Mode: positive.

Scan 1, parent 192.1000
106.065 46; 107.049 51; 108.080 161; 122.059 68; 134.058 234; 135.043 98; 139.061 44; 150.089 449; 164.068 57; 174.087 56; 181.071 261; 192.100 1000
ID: Ion formula C11H14NO2+; adduct and structure open. RT = 2.5 min

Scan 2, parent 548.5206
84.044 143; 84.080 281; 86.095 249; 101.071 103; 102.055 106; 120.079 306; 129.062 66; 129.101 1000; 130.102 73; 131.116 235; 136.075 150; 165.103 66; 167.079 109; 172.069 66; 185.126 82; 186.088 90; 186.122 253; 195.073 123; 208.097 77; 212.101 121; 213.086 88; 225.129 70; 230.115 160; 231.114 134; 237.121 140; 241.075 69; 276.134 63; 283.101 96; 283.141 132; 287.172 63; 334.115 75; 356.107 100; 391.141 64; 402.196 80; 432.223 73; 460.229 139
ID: Small ions: 172.069 C6H10N3O3+, 136.075 C8H10NO+, 120.079 C8H10N+, 86.095 C5H12N+, 84.080 C5H10N+, 84.044 C4H6NO+. No formula scored well. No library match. RT = 2.8 min

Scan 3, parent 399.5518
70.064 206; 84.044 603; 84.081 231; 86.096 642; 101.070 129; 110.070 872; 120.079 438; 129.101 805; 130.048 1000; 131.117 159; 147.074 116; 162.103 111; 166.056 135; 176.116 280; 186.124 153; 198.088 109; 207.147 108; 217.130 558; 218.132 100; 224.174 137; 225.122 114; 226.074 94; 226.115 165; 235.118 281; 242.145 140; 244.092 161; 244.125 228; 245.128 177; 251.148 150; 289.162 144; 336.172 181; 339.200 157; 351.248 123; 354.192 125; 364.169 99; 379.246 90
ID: Small ions: 147.074 C5H11N2O3+, 131.117 C6H15N2O+, 130.048 C5H8NO3+, 120.079 C8H10N+, 101.070 C4H9N2O+, 86.096 C5H12N+, 84.081 C5H10N+, 84.044 C4H6NO+, 70.064 C4H8N+. No formula scored well. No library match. RT = 2.9 min

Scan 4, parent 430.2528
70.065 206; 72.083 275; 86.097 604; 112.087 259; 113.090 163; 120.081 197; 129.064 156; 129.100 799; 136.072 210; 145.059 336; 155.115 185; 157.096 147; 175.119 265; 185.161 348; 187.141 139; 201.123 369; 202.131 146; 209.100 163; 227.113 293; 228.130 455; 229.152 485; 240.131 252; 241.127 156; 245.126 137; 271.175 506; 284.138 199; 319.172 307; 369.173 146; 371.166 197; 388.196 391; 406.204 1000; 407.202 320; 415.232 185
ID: Small ions: 145.059 C5H9N2O3+, 129.064 C5H9N2O2+, 70.065 C4H8N+. No formula scored well. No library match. RT = 2.9 min

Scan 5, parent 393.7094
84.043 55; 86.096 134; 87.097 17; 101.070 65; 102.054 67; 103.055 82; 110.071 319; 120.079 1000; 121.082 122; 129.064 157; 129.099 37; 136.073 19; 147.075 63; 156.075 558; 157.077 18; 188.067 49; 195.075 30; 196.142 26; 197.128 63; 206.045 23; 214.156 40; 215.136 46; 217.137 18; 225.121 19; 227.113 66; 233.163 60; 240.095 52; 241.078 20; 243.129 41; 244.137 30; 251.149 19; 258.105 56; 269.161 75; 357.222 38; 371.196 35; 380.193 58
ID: Small ions: 147.075 C5H11N2O3+, 129.064 C5H9N2O2+, 120.079 C8H10N+, 102.054 C4H8NO2+, 101.070 C4H9N2O+, 86.096 C5H12N+, 84.043 C4H6NO+. No formula scored well. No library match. RT = 3.0 min

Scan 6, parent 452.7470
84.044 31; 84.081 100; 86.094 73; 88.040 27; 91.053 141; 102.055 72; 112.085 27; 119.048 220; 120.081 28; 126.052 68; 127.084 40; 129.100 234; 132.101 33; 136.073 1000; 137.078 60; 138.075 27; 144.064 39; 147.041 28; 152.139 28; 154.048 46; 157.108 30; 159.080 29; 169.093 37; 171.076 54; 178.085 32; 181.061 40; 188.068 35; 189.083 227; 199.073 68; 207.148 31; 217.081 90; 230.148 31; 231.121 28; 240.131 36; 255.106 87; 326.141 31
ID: Small ions: 91.053 C7H7+, 84.081 C5H10N+. No formula scored well. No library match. RT = 3.0 min

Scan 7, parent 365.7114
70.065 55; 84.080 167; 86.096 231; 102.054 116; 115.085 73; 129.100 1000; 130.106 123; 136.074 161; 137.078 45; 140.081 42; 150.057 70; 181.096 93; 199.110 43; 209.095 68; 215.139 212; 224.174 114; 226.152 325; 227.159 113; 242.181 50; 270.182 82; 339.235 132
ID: Small ions: 115.085 C5H11N2O+, 102.054 C4H8NO2+, 86.096 C5H12N+, 84.080 C5H10N+, 70.065 C4H8N+. No formula scored well. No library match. RT = 3.0 min

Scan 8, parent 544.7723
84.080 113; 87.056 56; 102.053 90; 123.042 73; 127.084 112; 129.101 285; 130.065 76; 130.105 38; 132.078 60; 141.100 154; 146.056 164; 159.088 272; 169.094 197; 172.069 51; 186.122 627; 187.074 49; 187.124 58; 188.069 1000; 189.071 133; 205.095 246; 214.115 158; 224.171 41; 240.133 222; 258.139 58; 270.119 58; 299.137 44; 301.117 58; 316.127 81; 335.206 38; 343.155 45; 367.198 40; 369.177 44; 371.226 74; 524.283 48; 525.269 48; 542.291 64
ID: Small ions: 129.101 C6H13N2O+, 102.053 C4H8NO2+, 84.080 C5H10N+. No formula scored well. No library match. RT = 3.1 min

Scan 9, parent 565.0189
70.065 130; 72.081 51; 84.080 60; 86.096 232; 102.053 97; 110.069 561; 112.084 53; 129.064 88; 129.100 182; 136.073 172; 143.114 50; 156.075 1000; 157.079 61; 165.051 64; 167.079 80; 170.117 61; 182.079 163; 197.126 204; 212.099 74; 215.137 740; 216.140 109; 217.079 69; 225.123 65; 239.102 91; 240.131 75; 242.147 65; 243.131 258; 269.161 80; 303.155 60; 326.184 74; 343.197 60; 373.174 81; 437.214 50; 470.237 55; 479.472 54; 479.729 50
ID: Small ions: 129.064 C5H9N2O2+, 110.069 C5H8N3+, 102.053 C4H8NO2+, 86.096 C5H12N+, 84.080 C5H10N+, 70.065 C4H8N+. No formula scored well. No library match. RT = 3.1 min

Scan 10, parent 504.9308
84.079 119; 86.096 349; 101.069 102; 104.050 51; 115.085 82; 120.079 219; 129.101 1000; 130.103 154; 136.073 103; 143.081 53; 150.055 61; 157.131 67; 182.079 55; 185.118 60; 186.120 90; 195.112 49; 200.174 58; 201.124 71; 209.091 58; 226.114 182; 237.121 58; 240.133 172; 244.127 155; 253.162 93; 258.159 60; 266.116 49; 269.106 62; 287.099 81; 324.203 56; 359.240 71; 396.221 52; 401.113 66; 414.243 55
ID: Small ions: 120.079 C8H10N+, 115.085 C5H11N2O+, 101.069 C4H9N2O+, 86.096 C5H12N+, 84.079 C5H10N+. No formula scored well. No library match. RT = 3.2 min

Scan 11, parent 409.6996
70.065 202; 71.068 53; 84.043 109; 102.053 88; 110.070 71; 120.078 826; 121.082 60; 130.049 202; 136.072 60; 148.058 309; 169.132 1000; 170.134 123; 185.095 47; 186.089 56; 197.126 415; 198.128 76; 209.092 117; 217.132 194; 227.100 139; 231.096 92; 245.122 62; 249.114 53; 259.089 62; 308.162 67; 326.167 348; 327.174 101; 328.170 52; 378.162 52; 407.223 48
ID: Small ions: 169.132 C9H17N2O+, 130.049 C5H8NO3+, 102.053 C4H8NO2+, 70.065 C4H8N+. No formula scored well. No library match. RT = 3.2 min

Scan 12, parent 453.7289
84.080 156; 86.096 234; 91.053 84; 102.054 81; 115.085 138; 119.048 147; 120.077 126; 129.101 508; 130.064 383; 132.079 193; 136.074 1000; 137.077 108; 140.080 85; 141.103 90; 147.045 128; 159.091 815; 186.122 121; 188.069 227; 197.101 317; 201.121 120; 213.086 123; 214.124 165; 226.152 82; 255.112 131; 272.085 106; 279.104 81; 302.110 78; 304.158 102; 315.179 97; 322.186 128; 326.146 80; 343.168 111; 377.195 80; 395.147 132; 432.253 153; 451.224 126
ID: Small ions: 132.079 C9H10N+, 130.064 C9H8N+, 115.085 C5H11N2O+, 102.054 C4H8NO2+, 91.053 C7H7+, 86.096 C5H12N+, 84.080 C5H10N+. No formula scored well. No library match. RT = 3.3 min

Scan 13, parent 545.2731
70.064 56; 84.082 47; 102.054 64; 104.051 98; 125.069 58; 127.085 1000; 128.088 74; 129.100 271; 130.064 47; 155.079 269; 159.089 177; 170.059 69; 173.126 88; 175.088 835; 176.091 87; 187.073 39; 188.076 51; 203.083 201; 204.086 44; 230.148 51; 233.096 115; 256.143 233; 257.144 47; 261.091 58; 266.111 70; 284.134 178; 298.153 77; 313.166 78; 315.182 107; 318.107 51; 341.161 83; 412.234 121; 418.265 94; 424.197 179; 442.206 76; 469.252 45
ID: Small ions: 102.054 C4H8NO2+, 70.064 C4H8N+. No formula scored well. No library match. RT = 3.3 min

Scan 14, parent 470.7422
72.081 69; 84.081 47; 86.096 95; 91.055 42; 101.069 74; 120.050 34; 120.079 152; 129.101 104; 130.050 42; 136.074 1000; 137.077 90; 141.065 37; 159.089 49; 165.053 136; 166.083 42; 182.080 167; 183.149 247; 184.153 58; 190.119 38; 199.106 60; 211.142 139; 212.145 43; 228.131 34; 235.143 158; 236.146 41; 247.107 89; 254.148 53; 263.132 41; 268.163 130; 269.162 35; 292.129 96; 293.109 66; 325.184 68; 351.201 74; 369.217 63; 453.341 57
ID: Small ions: 129.101 C6H13N2O+, 120.079 C8H10N+, 101.069 C4H9N2O+, 86.096 C5H12N+. No formula scored well. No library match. RT = 3.3 min

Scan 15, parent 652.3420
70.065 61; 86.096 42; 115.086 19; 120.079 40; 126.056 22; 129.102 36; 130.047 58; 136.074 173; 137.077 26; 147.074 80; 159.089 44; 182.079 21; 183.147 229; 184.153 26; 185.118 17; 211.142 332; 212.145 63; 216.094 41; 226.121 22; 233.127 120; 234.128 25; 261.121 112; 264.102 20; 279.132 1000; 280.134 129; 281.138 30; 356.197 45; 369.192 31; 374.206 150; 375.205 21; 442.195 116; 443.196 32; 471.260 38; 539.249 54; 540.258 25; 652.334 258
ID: Small ions: 147.074 C5H11N2O3+, 70.065 C4H8N+. No formula scored well. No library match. RT = 3.4 min

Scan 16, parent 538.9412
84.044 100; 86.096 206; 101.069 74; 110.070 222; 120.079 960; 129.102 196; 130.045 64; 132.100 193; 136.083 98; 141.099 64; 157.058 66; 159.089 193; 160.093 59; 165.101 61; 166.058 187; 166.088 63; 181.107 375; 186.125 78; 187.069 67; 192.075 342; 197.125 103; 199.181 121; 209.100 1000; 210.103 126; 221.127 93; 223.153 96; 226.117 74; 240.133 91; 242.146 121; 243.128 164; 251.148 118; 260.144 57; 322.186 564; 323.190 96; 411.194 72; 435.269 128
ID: Small ions: 165.101 C9H13N2O+, 129.102 C6H13N2O+, 120.079 C8H10N+, 110.070 C5H8N3+, 101.069 C4H9N2O+, 86.096 C5H12N+, 84.044 C4H6NO+. No formula scored well. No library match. RT = 3.4 min

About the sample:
Sample origin: Mus musculus
Mass spectrometer: impact
Sample: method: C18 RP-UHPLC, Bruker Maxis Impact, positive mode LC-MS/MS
Tags: GNPS, Metabolomics, mus musculus
Accession: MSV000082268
